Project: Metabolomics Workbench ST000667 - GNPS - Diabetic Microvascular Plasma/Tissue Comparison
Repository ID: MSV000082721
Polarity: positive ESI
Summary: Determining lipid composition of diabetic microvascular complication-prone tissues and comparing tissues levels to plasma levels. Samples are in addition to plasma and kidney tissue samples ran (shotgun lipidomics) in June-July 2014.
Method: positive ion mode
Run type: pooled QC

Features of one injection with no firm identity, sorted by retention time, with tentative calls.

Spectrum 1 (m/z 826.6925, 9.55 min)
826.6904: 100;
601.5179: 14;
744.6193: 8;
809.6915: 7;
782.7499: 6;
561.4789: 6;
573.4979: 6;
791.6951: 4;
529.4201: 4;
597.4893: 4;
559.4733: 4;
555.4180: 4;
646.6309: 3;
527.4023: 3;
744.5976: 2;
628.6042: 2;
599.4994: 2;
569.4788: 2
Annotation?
Tentative composition C52H92NO6+. Likely class: Glycerolipids.
Peaks: 826.6904: C52H92NO6+ precursor; 809.6915: C52H91NO5+•; 744.6193: C46H82NO6+ (C6H10 lost); 646.6309: C46H80N+; 628.6042: C42H78NO2+; 601.5179: C39H69O4+; 597.4893: C39H65O4+; 569.4788: C34H65O6+; 561.4789: C35H63NO4+•; 559.4733: C36H63O4+

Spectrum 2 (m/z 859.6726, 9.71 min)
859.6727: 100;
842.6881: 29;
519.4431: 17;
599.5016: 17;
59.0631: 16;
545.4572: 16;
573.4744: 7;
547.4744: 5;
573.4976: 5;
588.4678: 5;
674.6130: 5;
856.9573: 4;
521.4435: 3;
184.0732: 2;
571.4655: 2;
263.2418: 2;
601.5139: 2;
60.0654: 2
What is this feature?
Tentative composition C54H92NaO6+. This ion alone may not settle the call.

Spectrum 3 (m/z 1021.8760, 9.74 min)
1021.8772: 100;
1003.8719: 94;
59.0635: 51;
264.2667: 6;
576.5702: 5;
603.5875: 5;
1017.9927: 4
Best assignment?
Tentative composition C62H118NO9+. What was isolated is the M+1 isotope of that ion.

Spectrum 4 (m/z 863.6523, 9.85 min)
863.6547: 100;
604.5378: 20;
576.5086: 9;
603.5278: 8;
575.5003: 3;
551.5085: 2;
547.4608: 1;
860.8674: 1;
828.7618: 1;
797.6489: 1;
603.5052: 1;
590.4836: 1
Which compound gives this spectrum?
Tentative composition C53H92KO6+.
Peaks: 863.6547: C53H92KO6+ precursor; 604.5378: C41H73K+•; 603.5278: C41H72K+; 576.5086: C37H68O4+•

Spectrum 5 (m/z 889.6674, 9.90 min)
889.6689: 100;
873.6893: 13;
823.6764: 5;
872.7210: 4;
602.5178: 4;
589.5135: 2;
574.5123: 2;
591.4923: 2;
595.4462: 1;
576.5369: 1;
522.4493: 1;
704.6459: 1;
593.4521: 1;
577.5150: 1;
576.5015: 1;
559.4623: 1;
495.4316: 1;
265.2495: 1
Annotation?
The ion is C55H94KO6+. This ion alone may not settle the call.

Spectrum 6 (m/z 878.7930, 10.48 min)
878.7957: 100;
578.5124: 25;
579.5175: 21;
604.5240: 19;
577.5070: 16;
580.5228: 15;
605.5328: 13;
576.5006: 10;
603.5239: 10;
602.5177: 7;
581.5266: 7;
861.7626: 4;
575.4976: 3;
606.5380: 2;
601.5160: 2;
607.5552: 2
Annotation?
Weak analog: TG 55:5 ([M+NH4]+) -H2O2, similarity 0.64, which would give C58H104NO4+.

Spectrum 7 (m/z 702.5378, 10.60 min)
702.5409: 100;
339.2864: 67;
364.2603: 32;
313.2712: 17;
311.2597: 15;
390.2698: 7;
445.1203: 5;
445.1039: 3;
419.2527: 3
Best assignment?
Tentative composition C39H77NO7P+. A better scan would help confirm this.

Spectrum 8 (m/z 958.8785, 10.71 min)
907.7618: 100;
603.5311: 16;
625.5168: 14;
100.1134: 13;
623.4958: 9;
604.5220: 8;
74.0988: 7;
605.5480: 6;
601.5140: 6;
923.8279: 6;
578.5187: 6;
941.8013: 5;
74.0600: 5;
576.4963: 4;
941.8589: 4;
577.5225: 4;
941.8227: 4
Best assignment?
The ion is C61H116NO6+.

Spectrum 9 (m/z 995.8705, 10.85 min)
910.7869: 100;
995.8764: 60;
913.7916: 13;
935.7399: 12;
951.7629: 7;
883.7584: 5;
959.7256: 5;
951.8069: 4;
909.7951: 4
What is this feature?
Tentative composition C63H115N2O6+. This ion alone may not settle the call.
Peaks: 995.8764: C63H115N2O6+ precursor; 913.7916: C61H103NO4+•; 910.7869: C58H104NO6+ (C5H11N lost); 909.7951: C59H105O6+ (C4H10N2 lost)

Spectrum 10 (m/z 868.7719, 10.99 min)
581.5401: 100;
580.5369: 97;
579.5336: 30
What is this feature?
Tentative composition C53H103O8+. What was isolated is the M+1 isotope of that ion.

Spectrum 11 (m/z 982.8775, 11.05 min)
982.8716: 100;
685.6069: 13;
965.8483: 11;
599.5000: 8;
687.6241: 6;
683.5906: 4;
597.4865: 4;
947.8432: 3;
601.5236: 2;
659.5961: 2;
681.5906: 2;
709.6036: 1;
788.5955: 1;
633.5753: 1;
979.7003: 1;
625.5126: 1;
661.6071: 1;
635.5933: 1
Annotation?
Losses from the precursor: H2O + NH3 to 947.8432. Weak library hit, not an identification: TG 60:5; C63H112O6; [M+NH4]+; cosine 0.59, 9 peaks.

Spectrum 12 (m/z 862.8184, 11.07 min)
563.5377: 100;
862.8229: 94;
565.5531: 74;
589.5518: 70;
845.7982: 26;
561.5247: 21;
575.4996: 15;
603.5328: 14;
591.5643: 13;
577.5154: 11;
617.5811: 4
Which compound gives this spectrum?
Tentative composition C55H108NO5+. This ion alone may not settle the call.
Peaks: 862.8229: C55H108NO5+ precursor; 845.7982: C55H105O5+ (NH3 lost); 565.5531: C37H73O3+; 563.5377: C37H71O3+; 561.5247: C37H69O3+

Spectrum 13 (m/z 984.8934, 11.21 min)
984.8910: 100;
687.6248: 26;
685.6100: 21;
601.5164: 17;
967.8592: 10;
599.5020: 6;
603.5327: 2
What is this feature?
The ion is C63H118NO6+.
Peaks: 984.8910: C63H118NO6+ precursor; 685.6100: C45H81O4+; 603.5327: C39H71O4+; 601.5164: C39H69O4+; 599.5020: C39H67O4+

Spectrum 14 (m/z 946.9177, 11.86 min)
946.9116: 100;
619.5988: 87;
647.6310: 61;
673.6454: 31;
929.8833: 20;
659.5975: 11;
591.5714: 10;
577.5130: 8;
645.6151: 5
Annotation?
Tentative composition C61H120NO5+. A better scan would help confirm this.

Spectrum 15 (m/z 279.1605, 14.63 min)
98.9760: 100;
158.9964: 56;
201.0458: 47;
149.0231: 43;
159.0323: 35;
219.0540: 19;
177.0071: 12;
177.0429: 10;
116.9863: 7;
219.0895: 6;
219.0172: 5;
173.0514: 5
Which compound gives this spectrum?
Likely calcium adduct ion: CaC10H27N2O4+.
